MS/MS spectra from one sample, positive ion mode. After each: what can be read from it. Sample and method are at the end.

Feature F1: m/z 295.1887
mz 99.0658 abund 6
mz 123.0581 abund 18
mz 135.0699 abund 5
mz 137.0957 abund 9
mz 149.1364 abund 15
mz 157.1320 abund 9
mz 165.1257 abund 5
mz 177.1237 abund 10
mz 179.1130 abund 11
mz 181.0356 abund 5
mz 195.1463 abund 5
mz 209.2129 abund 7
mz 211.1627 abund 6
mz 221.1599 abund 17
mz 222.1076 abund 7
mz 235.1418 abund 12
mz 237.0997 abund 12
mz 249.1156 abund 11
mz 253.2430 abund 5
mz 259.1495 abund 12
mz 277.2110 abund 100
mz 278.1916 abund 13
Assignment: Composition C17H27O4+; not identified further. This scan alone may not settle the call. Much of the strong signal is not assigned to this ion. Retention time: 5.4 min.

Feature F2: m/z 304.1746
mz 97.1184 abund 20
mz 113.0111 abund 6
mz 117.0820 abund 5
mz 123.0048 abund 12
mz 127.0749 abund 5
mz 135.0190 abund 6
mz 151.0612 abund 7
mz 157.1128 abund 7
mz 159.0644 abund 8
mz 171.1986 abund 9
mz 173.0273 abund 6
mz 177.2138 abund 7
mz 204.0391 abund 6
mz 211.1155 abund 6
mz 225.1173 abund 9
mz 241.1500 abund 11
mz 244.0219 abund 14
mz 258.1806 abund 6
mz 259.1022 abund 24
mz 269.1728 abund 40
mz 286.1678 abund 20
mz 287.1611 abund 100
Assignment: By mass alone: 151.0612 C6H7N4O+, 127.0749 C7H11O2+. Retention time: 2.6 min.

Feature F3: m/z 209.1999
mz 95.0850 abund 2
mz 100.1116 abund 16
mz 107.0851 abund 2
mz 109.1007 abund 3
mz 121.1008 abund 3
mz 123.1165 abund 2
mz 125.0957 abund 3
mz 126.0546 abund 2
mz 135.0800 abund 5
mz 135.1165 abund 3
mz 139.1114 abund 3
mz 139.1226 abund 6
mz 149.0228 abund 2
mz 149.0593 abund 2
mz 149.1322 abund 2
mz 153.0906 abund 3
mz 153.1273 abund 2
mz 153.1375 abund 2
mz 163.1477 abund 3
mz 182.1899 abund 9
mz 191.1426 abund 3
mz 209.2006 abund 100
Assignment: Ion formula probably C13H25N2+. Retention time: 9.0 min.
Peaks: 95.0850 = C7H11+ loss of C6H14N2; 100.1116 = C6H14N+ loss of C7H11N; 107.0851 = C8H11+ loss of C5H14N2; 109.1007 = C8H13+ loss of C5H12N2; 121.1008 = C9H13+ loss of C4H12N2; 123.1165 = C9H15+ loss of C4H10N2; 135.1165 = C10H15+ loss of C3H10N2; 139.1226 = C8H15N2+ loss of C5H10; 149.1322 = C11H17+ loss of C2H8N2; 153.1375 = C9H17N2+ loss of C4H8; 163.1477 = C12H19+ loss of CH6N2; 182.1899 = C12H24N+ loss of HCN; 209.2006 = precursor

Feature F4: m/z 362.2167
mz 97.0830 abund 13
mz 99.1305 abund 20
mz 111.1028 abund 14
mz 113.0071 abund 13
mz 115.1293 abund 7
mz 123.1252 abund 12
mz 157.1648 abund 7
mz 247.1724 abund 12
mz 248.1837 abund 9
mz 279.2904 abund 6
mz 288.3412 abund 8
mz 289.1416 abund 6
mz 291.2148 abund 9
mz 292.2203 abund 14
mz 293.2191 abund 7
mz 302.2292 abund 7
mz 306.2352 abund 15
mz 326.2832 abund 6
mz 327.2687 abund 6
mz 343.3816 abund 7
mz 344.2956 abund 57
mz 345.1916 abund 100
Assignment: Ion formula probably C18H28N5O3+. Retention time: 7.4 min.

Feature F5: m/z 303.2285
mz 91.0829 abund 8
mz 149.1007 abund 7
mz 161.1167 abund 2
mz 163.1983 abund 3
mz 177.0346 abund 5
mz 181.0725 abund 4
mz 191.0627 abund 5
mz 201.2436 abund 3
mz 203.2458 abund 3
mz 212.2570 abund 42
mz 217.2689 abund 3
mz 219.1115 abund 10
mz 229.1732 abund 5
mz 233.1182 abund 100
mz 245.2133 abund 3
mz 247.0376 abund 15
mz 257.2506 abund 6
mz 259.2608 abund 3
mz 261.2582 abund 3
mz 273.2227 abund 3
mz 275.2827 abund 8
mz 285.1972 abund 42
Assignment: Composition C18H32NaO2+; not identified further. This ion alone may not settle the call. Much of the strong signal is not assigned to this ion. Retention time: 13.5 min.

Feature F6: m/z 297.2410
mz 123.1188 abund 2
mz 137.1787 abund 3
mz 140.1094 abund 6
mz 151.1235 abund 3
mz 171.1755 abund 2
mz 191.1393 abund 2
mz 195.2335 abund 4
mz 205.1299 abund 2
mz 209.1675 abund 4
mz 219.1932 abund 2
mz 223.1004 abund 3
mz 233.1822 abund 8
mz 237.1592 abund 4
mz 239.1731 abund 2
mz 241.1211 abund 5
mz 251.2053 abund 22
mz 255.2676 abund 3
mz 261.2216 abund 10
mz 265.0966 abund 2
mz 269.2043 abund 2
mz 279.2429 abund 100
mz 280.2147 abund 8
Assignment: Composition C18H33O3+; not identified further. This scan alone may not settle the call. Much of the strong signal is not assigned to this ion. Retention time: 11.4 min.

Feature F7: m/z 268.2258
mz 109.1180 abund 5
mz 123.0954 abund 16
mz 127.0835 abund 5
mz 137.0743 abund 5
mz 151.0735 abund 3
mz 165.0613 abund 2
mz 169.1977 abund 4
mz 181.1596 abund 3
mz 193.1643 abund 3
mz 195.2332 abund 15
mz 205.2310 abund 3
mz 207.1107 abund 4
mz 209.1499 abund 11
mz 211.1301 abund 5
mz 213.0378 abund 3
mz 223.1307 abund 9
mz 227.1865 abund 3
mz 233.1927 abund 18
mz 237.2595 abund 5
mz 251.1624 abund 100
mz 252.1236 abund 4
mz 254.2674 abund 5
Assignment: Composition C16H30NO2+; not identified further. This scan alone may not settle the call. Much of the strong signal is not assigned to this ion. Retention time: 6.2 min.

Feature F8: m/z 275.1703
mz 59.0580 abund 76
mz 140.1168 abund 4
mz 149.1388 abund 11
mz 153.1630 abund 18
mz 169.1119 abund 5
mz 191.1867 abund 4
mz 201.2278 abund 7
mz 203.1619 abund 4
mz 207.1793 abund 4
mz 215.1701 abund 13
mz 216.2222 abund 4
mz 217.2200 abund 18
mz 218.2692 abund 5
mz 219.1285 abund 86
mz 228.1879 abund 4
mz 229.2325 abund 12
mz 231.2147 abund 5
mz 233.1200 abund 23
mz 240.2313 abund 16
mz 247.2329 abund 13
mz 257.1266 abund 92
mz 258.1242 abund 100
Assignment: By mass alone: 153.1630 C11H21+, 149.1388 C5H17N4O+. Retention time: 4.7 min.

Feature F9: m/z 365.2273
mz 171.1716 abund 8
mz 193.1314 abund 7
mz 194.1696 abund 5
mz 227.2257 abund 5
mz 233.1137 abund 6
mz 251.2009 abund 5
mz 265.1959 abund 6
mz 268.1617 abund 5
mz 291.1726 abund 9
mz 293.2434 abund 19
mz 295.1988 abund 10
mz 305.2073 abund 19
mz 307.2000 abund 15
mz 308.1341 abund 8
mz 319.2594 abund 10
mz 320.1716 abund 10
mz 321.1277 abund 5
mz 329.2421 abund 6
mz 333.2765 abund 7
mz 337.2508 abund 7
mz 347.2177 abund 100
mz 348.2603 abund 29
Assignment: Neutral losses: H2O to 347.2177, C2H4O2 to 305.2073. Candidate ion formulas, none certain: C16H33N2O7+ (score 0.47, explains 32%). Retention time: 4.4 min.

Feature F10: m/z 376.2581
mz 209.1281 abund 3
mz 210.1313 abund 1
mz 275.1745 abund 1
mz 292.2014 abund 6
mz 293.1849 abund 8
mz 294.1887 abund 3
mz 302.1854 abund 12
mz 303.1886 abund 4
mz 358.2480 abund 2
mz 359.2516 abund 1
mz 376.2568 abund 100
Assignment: Tentatively CC(C)(C)C(=O)Nc1cc(NC(=O)C(C)(C)C)cc(NC(=O)C(C)(C)C)c1 or a related isomer (C21H33N3O3, [M+H]+). Class: Benzene and substituted derivatives. Retention time: 9.8 min.
Possible structures for C21H33N3O3 [M+H]+ (probability): CC(C)(C)C(=O)Nc1cc(NC(=O)C(C)(C)C)cc(NC(=O)C(C)(C)C)c1: 0.44; none of these: 0.56
Peaks: 209.1281 = C11H17N2O2+ loss of C10H17NO; 275.1745 = C16H23N2O2+ loss of C5H11NO; 292.2014 = C16H26N3O2+ loss of C5H8O; 293.1849 = C16H25N2O3+ loss of C5H9N; 302.1854 = C17H24N3O2+ loss of C4H10O; 358.2480 = C21H32N3O2+ loss of H2O; 376.2568 = precursor

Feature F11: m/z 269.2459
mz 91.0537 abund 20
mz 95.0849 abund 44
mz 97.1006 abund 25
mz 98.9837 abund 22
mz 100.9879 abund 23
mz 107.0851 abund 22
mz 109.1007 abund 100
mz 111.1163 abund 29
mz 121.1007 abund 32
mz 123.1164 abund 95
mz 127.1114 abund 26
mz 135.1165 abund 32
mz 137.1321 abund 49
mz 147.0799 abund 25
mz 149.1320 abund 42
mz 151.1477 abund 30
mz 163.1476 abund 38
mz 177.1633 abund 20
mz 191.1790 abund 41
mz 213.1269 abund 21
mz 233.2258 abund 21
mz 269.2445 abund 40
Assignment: C17H33O2+; most likely C17H32O2 as [M+H]+. No structure assigned. Retention time: 12.1 min.
Peaks: 91.0537 = C7H7+ loss of C10H26O2; 95.0849 = C7H11+ loss of C10H22O2; 97.1006 = C7H13+ loss of C10H20O2; 107.0851 = C8H11+ loss of C9H22O2; 109.1007 = C8H13+ loss of C9H20O2; 111.1163 = C8H15+ loss of C9H18O2; 121.1007 = C9H13+ loss of C8H20O2; 123.1164 = C9H15+ loss of C8H18O2; 127.1114 = C8H15O+ loss of C9H18O; 135.1165 = C10H15+ loss of C7H18O2; 137.1321 = C10H17+ loss of C7H16O2; 151.1477 = C11H19+ loss of C6H14O2; 191.1790 = C14H23+ loss of C3H10O2; 233.2258 = C17H29+ loss of 2 H2O; 269.2445 = precursor

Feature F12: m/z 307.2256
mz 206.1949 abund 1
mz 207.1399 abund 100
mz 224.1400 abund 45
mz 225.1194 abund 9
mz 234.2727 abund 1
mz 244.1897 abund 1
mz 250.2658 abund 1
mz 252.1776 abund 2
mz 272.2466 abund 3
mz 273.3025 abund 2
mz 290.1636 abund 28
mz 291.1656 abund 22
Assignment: Composition C19H31O3+; not identified further. This scan alone may not settle the call. Retention time: 8.6 min.

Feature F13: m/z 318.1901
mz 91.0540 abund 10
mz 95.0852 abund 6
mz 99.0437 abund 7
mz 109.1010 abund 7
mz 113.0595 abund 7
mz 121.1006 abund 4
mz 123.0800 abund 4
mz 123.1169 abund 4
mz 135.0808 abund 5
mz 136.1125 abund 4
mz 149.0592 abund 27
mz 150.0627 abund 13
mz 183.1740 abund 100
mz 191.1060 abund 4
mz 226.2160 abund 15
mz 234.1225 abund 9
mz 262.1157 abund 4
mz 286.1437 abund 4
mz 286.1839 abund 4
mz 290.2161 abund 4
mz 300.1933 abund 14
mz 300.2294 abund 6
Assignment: By mass alone: 113.0595 C6H9O2+, 109.1010 C8H13+, 99.0437 C5H7O2+, 95.0852 C7H11+, 91.0540 C7H7+. Candidate ion formulas, none certain: C15H28NO6+ (score 0.25, explains 66%). Retention time: 7.9 min.

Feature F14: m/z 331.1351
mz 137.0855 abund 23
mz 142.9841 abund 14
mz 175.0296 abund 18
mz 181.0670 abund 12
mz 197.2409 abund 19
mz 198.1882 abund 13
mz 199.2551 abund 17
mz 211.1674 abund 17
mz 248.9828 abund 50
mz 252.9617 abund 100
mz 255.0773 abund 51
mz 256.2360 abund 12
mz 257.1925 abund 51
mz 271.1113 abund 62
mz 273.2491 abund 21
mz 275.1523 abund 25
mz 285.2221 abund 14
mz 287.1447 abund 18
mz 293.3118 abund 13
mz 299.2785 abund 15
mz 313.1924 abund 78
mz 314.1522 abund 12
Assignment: Neutral losses: CO2 to 287.1447. Retention time: 3.9 min.

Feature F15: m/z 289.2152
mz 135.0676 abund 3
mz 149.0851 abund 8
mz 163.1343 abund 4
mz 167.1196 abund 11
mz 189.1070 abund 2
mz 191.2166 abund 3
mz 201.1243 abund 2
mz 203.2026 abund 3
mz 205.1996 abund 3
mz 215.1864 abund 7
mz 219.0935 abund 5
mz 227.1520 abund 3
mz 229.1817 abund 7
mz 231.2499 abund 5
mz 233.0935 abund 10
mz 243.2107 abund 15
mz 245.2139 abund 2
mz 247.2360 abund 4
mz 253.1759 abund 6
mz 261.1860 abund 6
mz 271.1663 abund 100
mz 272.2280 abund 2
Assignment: Composition C19H29O2+; not identified further. This scan alone may not settle the call. Much of the strong signal is not assigned to this ion. Retention time: 9.8 min.

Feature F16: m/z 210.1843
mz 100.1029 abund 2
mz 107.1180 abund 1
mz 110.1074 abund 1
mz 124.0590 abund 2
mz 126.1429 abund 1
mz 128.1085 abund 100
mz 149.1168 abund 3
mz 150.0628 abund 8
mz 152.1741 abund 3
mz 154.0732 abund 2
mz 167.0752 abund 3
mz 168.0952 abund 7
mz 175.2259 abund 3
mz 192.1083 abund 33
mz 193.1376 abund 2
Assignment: Ion formula probably C13H24NO+. Much of the strong signal is not assigned to this ion. Retention time: 11.2 min.

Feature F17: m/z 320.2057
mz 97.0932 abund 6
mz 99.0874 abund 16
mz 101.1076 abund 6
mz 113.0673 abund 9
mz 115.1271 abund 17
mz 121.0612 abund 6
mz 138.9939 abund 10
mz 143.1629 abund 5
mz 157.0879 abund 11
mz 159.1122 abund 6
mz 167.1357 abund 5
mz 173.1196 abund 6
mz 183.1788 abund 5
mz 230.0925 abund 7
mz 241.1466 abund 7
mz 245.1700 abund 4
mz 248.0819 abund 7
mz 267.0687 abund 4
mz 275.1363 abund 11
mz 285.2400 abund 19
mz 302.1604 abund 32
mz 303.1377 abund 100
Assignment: By mass alone: 159.1122 C7H15N2O2+, 101.1076 C5H13N2+. Retention time: 2.6 min.

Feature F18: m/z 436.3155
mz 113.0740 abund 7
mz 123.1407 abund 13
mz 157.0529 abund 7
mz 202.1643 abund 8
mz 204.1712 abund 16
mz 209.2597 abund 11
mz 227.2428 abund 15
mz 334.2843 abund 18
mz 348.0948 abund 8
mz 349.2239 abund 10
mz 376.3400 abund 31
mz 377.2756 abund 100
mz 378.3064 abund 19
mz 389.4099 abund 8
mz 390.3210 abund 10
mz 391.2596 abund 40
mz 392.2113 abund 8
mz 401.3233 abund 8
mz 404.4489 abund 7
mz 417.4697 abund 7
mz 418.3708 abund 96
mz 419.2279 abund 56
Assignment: Neutral losses: C2H7N to 391.2596. Retention time: 8.4 min.

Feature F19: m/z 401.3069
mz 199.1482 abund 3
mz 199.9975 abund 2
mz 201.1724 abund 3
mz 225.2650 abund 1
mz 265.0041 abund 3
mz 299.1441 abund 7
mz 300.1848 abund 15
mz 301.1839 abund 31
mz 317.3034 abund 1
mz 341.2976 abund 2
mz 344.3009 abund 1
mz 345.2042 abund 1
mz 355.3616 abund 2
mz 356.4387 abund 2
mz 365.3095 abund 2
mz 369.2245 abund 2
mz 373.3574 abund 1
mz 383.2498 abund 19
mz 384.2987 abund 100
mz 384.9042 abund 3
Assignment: Ion formula probably C22H42NO5+. What was isolated is the M+1 isotope of that ion. Retention time: 10.8 min.

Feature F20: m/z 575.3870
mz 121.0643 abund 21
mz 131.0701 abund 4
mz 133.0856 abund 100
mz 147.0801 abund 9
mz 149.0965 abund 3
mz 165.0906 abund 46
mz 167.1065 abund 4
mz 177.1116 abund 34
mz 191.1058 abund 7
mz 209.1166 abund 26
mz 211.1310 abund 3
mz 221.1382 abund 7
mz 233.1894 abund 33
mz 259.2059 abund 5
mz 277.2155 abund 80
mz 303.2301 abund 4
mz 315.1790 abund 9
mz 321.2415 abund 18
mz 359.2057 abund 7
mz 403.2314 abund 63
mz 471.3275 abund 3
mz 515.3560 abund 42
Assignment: By mass alone: 133.0856 C6H13O3+, 121.0643 C8H9O+. Often a marker: 133.0856 (polyethylene glycol unit); isomers are possible. Retention time: 11.6 min.

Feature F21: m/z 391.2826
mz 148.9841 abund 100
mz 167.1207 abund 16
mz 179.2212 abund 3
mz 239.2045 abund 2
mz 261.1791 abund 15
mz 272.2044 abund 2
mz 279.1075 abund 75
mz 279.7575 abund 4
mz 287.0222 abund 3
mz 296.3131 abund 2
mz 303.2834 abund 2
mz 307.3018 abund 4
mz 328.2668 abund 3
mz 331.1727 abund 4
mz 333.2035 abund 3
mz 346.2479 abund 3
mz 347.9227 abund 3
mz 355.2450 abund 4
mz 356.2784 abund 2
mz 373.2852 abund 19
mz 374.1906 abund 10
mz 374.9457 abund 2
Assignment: Ion formula probably C24H39O4+. This scan alone may not settle the call. Much of the strong signal is not assigned to this ion. Retention time: 1.7 min.

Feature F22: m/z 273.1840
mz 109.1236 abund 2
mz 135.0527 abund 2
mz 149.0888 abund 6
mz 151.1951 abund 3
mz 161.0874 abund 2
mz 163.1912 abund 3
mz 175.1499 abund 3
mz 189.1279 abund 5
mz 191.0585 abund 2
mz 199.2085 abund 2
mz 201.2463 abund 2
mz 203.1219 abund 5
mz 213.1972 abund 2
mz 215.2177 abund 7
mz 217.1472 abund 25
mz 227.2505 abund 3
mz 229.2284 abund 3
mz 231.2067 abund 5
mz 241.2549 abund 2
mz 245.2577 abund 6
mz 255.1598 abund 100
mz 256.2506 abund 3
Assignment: Composition C18H25O2+; not identified further. This scan alone may not settle the call. Much of the strong signal is not assigned to this ion. Retention time: 10.4 min.

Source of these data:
Sample origin: Homo sapiens
MS platform: LTQ Orbitrap Velos
Method: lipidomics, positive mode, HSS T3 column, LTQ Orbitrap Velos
Time: 24 h
Extract: MPLEx chloroform phase (lipids)
Material: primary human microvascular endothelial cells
Treatment: icMERS-CoV infection
Study: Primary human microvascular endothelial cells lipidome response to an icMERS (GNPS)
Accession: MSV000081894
